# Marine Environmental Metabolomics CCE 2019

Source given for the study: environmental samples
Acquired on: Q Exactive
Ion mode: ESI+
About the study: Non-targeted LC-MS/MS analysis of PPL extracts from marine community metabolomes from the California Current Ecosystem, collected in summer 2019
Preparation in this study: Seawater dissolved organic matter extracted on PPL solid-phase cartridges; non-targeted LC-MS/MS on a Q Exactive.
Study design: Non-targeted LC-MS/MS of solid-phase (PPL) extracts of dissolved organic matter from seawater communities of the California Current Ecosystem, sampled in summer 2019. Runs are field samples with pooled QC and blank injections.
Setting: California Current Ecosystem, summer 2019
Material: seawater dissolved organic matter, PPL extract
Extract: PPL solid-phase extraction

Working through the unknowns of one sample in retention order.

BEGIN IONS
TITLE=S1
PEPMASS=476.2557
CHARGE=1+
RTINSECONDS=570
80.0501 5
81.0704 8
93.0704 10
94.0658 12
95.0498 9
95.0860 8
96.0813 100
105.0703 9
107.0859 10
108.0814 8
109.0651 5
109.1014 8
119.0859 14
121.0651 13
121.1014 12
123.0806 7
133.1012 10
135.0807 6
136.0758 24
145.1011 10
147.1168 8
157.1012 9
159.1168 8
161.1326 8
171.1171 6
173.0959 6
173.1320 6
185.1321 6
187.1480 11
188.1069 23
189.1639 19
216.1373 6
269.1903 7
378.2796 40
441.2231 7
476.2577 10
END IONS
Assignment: Losses from the precursor: H3PO4 to 378.2796. Fragments with one fitting formula: 171.1171 C13H15+, 161.1326 C12H17+, 157.1012 C12H13+, 147.1168 C11H15+, 136.0758 C8H10NO+, 135.0807 C9H11O+, 133.1012 C10H13+, 123.0806 C8H11O+, 121.1014 C9H13+, 121.0651 C8H9O+, 119.0859 C9H11+, 109.1014 C8H13+, 109.0651 C7H9O+, 108.0814 C7H10N+, 107.0859 C8H11+, 105.0703 C8H9+, 96.0813 C6H10N+, 95.0860 C7H11+, 95.0498 C6H7O+, 94.0658 C6H8N+, 93.0704 C7H9+, 81.0704 C6H9+, 80.0501 C5H6N+.

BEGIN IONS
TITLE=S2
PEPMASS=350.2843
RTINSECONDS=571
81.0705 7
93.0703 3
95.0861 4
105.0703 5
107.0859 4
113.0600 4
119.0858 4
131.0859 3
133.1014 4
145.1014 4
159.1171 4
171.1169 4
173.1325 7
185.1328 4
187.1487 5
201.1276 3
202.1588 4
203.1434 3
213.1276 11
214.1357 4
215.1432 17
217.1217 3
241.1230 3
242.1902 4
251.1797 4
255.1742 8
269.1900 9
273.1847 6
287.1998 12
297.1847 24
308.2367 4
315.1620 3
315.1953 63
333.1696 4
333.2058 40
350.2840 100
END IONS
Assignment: Fragments with one fitting formula: 173.1325 C13H17+, 171.1169 C13H15+, 159.1171 C12H15+, 133.1014 C10H13+, 119.0858 C9H11+, 113.0600 C6H9O2+, 107.0859 C8H11+, 105.0703 C8H9+, 95.0861 C7H11+, 81.0705 C6H9+.

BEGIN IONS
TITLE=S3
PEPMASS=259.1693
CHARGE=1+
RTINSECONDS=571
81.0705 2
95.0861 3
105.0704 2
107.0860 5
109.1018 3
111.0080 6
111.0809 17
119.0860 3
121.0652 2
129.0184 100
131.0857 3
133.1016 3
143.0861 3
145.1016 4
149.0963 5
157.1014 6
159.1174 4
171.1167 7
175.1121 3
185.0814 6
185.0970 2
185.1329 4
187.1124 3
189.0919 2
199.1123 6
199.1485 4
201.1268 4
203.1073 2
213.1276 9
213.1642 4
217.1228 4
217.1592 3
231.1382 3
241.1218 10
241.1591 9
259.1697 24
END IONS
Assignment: Ion formula probably C17H23O2+. Much of the strong signal is not assigned to this ion.

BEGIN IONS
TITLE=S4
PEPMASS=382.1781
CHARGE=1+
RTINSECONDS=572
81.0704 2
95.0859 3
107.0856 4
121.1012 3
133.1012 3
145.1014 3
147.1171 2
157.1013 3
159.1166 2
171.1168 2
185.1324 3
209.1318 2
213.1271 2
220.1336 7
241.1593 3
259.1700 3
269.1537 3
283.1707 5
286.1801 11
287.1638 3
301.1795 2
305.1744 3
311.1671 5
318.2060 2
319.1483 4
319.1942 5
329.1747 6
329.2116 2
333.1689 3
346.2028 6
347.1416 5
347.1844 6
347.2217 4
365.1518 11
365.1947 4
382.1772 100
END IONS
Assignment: Ion formula probably C21H24N3O4+. Estimated probability 0.61.
Peaks: 81.0704 = C6H9+ | 95.0859 = C7H11+ | 107.0856 = C8H11+ | 121.1012 = C9H13+ | 133.1012 = C10H13+ | 147.1171 = C11H15+ | 157.1013 = C12H13+ | 159.1166 = C12H15+ | 171.1168 = C13H15+ | 185.1324 = C14H17+ | 220.1336 = C13H18NO2+ | 241.1593 = C17H21O+ | 269.1537 = C18H21O2+ | 283.1707 = C19H23O2+ | 286.1801 = C18H24NO2+ | 287.1638 = C16H21N3O2+• | 329.1747 = C18H23N3O3+• | 365.1518 = C21H21N2O4+ | 382.1772 = C21H24N3O4+ (precursor)

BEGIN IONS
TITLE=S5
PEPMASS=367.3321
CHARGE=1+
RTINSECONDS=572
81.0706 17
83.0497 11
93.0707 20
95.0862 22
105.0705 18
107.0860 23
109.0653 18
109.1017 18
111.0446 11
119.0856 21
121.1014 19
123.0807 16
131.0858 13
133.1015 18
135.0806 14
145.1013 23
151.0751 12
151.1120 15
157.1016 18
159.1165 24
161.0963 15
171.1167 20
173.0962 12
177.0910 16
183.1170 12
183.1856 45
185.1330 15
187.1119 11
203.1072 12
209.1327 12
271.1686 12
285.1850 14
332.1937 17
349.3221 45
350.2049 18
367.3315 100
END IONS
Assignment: Likely 1,13-diazacyclotetracosane-2,14-dione, O=C1CCCCCCCCCCNC(=O)CCCCCCCCCCN1 (C22H42N2O2, [M+H]+). This scan alone may not settle the call. Estimated probability 0.72.
Peaks: 81.0706 = C6H9+ | 83.0497 = C5H7O+ | 93.0707 = C7H9+ | 95.0862 = C7H11+ | 105.0705 = C8H9+ | 107.0860 = C8H11+ | 109.0653 = C7H9O+ | 109.1017 = C8H13+ | 111.0446 = C6H7O2+ | 119.0856 = C9H11+ | 121.1014 = C9H13+ | 123.0807 = C8H11O+ | 131.0858 = C10H11+ | 133.1015 = C10H13+ | 135.0806 = C9H11O+ | 151.0751 = C9H11O2+ | 151.1120 = C10H15O+ | 157.1016 = C12H13+ | 159.1165 = C12H15+ | 161.0963 = C11H13O+ | 171.1167 = C13H15+ | 177.0910 = C11H13O2+ | 183.1170 = C14H15+ | 183.1856 = C11H23N2+ | 185.1330 = C14H17+ | 187.1119 = C13H15O+ | 349.3221 = C22H41N2O+ | 367.3315 = C22H43N2O2+ (precursor)
Structure candidates for C22H42N2O2 [M+H]+, most likely first: 72% 1,13-diazacyclotetracosane-2,14-dione, O=C1CCCCCCCCCCNC(=O)CCCCCCCCCCN1 | 28% other

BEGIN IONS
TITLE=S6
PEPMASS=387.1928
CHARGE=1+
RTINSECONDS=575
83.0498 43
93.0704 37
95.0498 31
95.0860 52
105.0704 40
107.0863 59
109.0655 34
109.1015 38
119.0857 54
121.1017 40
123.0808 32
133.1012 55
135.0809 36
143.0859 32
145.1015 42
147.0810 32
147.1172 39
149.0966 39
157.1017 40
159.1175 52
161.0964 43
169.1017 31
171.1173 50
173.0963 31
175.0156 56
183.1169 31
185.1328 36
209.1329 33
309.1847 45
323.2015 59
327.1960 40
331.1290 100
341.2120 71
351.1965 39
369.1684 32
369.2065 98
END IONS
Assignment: Ion formula probably C21H32KO4+. This scan alone may not settle the call. Estimated probability 0.85.
Peaks: 83.0498 = C5H7O+ | 93.0704 = C7H9+ | 95.0498 = C6H7O+ | 95.0860 = C7H11+ | 105.0704 = C8H9+ | 107.0863 = C8H11+ | 109.0655 = C7H9O+ | 109.1015 = C8H13+ | 119.0857 = C9H11+ | 121.1017 = C9H13+ | 123.0808 = C8H11O+ | 133.1012 = C10H13+ | 135.0809 = C9H11O+ | 143.0859 = C11H11+ | 147.0810 = C10H11O+ | 147.1172 = C11H15+ | 149.0966 = C10H13O+ | 157.1017 = C12H13+ | 159.1175 = C12H15+ | 161.0964 = C11H13O+ | 169.1017 = C13H13+ | 171.1173 = C13H15+ | 175.0156 = C8H8KO2+ | 183.1169 = C14H15+ | 185.1328 = C14H17+ | 209.1329 = C16H17+

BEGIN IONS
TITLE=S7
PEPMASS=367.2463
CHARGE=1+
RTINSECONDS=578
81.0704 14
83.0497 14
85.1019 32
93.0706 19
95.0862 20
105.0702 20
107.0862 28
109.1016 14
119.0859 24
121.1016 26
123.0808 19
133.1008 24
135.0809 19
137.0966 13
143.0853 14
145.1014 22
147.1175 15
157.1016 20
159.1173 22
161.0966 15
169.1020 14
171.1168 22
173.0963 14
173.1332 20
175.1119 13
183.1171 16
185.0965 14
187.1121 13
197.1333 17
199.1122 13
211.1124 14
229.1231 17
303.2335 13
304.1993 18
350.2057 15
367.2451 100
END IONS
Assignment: Ion formula probably C19H36NaO5+. This ion alone may not settle the call. Estimated probability 0.76.
Peaks: 81.0704 = C6H9+ | 83.0497 = C5H7O+ | 85.1019 = C6H13+ | 93.0706 = C7H9+ | 95.0862 = C7H11+ | 105.0702 = C8H9+ | 107.0862 = C8H11+ | 109.1016 = C8H13+ | 119.0859 = C9H11+ | 121.1016 = C9H13+ | 123.0808 = C8H11O+ | 133.1008 = C10H13+ | 135.0809 = C9H11O+ | 137.0966 = C9H13O+ | 143.0853 = C11H11+ | 147.1175 = C11H15+ | 157.1016 = C12H13+ | 159.1173 = C12H15+ | 161.0966 = C11H13O+ | 169.1020 = C13H13+ | 171.1168 = C13H15+ | 173.1332 = C13H17+ | 175.1119 = C12H15O+ | 183.1171 = C14H15+ | 187.1121 = C13H15O+ | 197.1333 = C15H17+ | 367.2451 = C19H36NaO5+ (precursor)

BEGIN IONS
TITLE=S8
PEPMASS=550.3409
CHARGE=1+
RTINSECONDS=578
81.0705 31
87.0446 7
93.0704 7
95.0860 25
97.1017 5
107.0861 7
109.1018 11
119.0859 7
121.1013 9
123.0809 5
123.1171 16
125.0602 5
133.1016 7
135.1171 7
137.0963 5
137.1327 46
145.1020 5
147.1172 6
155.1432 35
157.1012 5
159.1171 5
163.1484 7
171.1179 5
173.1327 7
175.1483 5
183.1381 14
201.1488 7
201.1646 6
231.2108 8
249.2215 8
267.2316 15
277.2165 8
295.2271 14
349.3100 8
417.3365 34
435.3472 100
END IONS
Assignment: C27H52NO8S+; most likely C27H48O8S as [M+NH4]+. No structure assigned. Estimated probability 0.89.
Peaks: 81.0705 = C6H9+ | 87.0446 = C4H7O2+ | 93.0704 = C7H9+ | 95.0860 = C7H11+ | 97.1017 = C7H13+ | 107.0861 = C8H11+ | 109.1018 = C8H13+ | 119.0859 = C9H11+ | 121.1013 = C9H13+ | 123.0809 = C8H11O+ | 123.1171 = C9H15+ | 125.0602 = C7H9O2+ | 133.1016 = C10H13+ | 135.1171 = C10H15+ | 137.0963 = C9H13O+ | 137.1327 = C10H17+ | 147.1172 = C11H15+ | 155.1432 = C10H19O+ | 157.1012 = C12H13+ | 159.1171 = C12H15+ | 163.1484 = C12H19+ | 171.1179 = C13H15+ | 173.1327 = C13H17+ | 175.1483 = C13H19+ | 183.1381 = C11H19O2+ | 201.1488 = C11H21O3+ | 201.1646 = C15H21+ | 231.2108 = C17H27+ | 249.2215 = C17H29O+ | 277.2165 = C18H29O2+ | 295.2271 = C18H31O3+

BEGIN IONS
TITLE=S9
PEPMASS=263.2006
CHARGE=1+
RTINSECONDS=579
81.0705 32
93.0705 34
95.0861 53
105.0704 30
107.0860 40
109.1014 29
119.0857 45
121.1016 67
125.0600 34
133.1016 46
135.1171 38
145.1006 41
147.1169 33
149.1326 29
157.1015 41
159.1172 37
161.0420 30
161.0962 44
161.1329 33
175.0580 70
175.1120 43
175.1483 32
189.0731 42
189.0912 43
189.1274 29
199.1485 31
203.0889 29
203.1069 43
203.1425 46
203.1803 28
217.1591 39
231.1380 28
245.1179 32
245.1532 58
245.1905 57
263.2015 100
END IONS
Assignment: Ion formula C17H27O2+; adduct and structure open. Estimated probability 0.98.
Peaks: 81.0705 = C6H9+ | 93.0705 = C7H9+ | 95.0861 = C7H11+ | 105.0704 = C8H9+ | 107.0860 = C8H11+ | 109.1014 = C8H13+ | 119.0857 = C9H11+ | 121.1016 = C9H13+ | 125.0600 = C7H9O2+ | 133.1016 = C10H13+ | 135.1171 = C10H15+ | 147.1169 = C11H15+ | 149.1326 = C11H17+ | 159.1172 = C12H15+ | 161.0962 = C11H13O+ | 161.1329 = C12H17+ | 175.1120 = C12H15O+ | 175.1483 = C13H19+ | 189.1274 = C13H17O+ | 199.1485 = C15H19+ | 203.1803 = C15H23+ | 217.1591 = C15H21O+ | 245.1905 = C17H25O+ | 263.2015 = C17H27O2+ (precursor)
Structure candidates for C17H26O2 [M+H]+, most likely first: 8% caryophyllenyl acetate, C=C1CCC(OC(C)=O)C(C)=CCC2C1CC2(C)C | 6% beta-Santalol acetate, C=C1C2CCC(C2)C1(C)CCC=C(C)COC(C)=O | 5% CC(=O)OCC=C(C)CCC1(C)C2CC3C(C2)C31C | 81% other

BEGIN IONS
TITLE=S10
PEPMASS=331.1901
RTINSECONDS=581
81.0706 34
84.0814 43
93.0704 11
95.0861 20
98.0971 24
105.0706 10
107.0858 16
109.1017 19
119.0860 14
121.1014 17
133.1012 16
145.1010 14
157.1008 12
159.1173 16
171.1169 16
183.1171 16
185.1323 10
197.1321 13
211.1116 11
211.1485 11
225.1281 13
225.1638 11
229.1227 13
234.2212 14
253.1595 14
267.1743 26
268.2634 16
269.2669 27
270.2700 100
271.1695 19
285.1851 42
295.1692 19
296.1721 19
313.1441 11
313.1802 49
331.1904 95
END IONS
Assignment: Losses from the precursor: H2O to 313.1802, CH2O2 to 285.1851, C2H4O2 to 271.1695, CH2O2 + H2O to 267.1743. Fragments with one fitting formula: 171.1169 C13H15+, 159.1173 C12H15+, 133.1012 C10H13+, 121.1014 C9H13+, 119.0860 C9H11+, 109.1017 C8H13+, 107.0858 C8H11+, 105.0706 C8H9+, 98.0971 C6H12N+, 95.0861 C7H11+, 93.0704 C7H9+, 84.0814 C5H10N+, 81.0706 C6H9+.

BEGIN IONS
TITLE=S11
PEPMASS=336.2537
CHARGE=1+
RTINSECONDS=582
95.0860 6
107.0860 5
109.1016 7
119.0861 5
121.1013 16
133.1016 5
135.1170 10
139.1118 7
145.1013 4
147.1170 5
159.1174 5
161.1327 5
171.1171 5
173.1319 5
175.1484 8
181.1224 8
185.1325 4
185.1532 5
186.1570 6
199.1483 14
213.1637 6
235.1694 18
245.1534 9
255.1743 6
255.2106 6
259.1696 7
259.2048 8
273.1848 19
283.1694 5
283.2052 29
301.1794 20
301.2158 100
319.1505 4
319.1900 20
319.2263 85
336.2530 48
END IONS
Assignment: C20H34NO3+; most likely C20H30O3 as [M+NH4]+. No structure assigned.

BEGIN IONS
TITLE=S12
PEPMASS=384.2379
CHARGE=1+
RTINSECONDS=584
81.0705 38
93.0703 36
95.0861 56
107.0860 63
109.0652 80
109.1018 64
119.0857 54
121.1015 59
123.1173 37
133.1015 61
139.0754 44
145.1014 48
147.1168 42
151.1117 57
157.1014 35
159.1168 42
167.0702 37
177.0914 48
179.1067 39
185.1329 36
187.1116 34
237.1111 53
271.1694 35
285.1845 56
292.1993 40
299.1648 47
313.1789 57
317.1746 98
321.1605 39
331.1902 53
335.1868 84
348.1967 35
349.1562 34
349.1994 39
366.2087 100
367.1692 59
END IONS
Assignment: C20H34NO6+; most likely C20H30O6 as [M+NH4]+. No structure assigned. This scan alone may not settle the call. Estimated probability 0.92.
Peaks: 81.0705 = C6H9+ | 93.0703 = C7H9+ | 95.0861 = C7H11+ | 107.0860 = C8H11+ | 109.0652 = C7H9O+ | 109.1018 = C8H13+ | 119.0857 = C9H11+ | 121.1015 = C9H13+ | 123.1173 = C9H15+ | 133.1015 = C10H13+ | 139.0754 = C8H11O2+ | 147.1168 = C11H15+ | 151.1117 = C10H15O+ | 157.1014 = C12H13+ | 159.1168 = C12H15+ | 167.0702 = C9H11O3+ | 177.0914 = C11H13O2+ | 179.1067 = C11H15O2+ | 185.1329 = C14H17+ | 187.1116 = C13H15O+ | 271.1694 = C18H23O2+ | 299.1648 = C19H23O3+ | 335.1868 = C19H27O5+

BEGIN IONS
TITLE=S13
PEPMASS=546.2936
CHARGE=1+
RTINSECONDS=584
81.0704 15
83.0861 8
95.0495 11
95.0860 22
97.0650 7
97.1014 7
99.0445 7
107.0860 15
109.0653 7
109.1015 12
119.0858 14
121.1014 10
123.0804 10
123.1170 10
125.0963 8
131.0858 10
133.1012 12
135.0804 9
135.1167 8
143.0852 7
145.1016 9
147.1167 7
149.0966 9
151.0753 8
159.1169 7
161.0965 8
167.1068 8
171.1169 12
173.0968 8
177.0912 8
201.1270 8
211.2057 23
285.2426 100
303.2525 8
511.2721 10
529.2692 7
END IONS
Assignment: Tentatively the lipid SQMG 14:0 (C23H44O11S, [M+NH4]+). Estimated probability 0.51.
Peaks: 81.0704 = C6H9+ | 83.0861 = C6H11+ | 95.0495 = C6H7O+ | 95.0860 = C7H11+ | 97.0650 = C6H9O+ | 97.1014 = C7H13+ | 99.0445 = C5H7O2+ | 107.0860 = C8H11+ | 109.0653 = C7H9O+ | 109.1015 = C8H13+ | 119.0858 = C9H11+ | 121.1014 = C9H13+ | 123.0804 = C8H11O+ | 123.1170 = C9H15+ | 125.0963 = C8H13O+ | 131.0858 = C10H11+ | 133.1012 = C10H13+ | 135.0804 = C9H11O+ | 135.1167 = C10H15+ | 143.0852 = C11H11+ | 147.1167 = C11H15+ | 149.0966 = C10H13O+ | 151.0753 = C9H11O2+ | 159.1169 = C12H15+ | 161.0965 = C11H13O+ | 167.1068 = C10H15O2+ | 171.1169 = C13H15+ | 177.0912 = C11H13O2+ | 211.2057 = C14H27O+ | 285.2426 = C17H33O3+ | 529.2692 = C23H45O11S+

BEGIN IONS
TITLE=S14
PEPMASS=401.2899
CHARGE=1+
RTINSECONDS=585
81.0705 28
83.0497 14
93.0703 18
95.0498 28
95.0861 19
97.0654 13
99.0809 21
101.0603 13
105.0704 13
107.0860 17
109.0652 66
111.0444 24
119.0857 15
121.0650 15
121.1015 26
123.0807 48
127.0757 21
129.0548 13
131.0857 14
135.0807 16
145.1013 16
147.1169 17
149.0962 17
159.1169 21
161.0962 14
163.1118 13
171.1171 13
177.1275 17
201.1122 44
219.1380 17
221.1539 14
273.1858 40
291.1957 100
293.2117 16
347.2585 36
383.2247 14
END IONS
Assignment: Losses from the precursor: 3 H2O to 347.2585. Tentative formulas, best first: C22H41O6+, score 0.70. The first would be C22H40O6 as [M+H]+. If C22H41O6+: peaks explained: 347.2585 C22H35O3+, 219.1380 C14H19O2+, 201.1122 C10H17O4+, 177.1275 C12H17O+, 171.1171 C13H15+, 163.1118 C11H15O+, 161.0962 C11H13O+, 159.1169 C12H15+, 149.0962 C10H13O+, 147.1169 C11H15+, 135.0807 C9H11O+, 131.0857 C10H11+, 129.0548 C6H9O3+, 127.0757 C7H11O2+, 123.0807 C8H11O+, 121.1015 C9H13+, 121.0650 C8H9O+, 119.0857 C9H11+, 111.0444 C6H7O2+, 109.0652 C7H9O+, 107.0860 C8H11+, 105.0704 C8H9+, 101.0603 C5H9O2+, 99.0809 C6H11O+, 97.0654 C6H9O+, 95.0861 C7H11+, 95.0498 C6H7O+, 93.0703 C7H9+, 83.0497 C5H7O+, 81.0705 C6H9+.

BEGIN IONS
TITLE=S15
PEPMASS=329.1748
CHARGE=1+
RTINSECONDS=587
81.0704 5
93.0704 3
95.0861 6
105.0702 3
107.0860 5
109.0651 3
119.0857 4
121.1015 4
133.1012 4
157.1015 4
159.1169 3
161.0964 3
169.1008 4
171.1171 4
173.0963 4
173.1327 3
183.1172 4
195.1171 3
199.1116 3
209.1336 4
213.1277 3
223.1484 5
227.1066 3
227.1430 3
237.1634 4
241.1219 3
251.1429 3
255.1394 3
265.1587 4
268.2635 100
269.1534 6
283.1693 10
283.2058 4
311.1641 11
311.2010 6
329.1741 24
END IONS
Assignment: Ion formula C20H25O4+; adduct and structure open. Much of the strong signal is not assigned to this ion.

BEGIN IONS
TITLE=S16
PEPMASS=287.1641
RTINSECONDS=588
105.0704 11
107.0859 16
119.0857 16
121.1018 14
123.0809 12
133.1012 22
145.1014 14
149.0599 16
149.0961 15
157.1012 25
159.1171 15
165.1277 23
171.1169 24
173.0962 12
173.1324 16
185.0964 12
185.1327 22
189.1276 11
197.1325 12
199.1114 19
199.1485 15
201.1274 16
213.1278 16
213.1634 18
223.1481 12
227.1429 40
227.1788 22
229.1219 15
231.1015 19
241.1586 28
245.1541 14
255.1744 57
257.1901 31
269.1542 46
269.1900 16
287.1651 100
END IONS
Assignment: Ion formula C18H23O3+; adduct and structure open. Estimated probability 0.99.
Peaks: 105.0704 = C8H9+ | 107.0859 = C8H11+ | 119.0857 = C9H11+ | 121.1018 = C9H13+ | 123.0809 = C8H11O+ | 133.1012 = C10H13+ | 149.0599 = C9H9O2+ | 149.0961 = C10H13O+ | 157.1012 = C12H13+ | 159.1171 = C12H15+ | 165.1277 = C11H17O+ | 171.1169 = C13H15+ | 173.1324 = C13H17+ | 185.0964 = C13H13O+ | 185.1327 = C14H17+ | 189.1276 = C13H17O+ | 197.1325 = C15H17+ | 199.1114 = C14H15O+ | 199.1485 = C15H19+ | 201.1274 = C14H17O+ | 213.1278 = C15H17O+ | 223.1481 = C17H19+ | 227.1429 = C16H19O+ | 231.1015 = C14H15O3+ | 241.1586 = C17H21O+ | 245.1541 = C16H21O2+ | 269.1542 = C18H21O2+ | 287.1651 = C18H23O3+ (precursor)
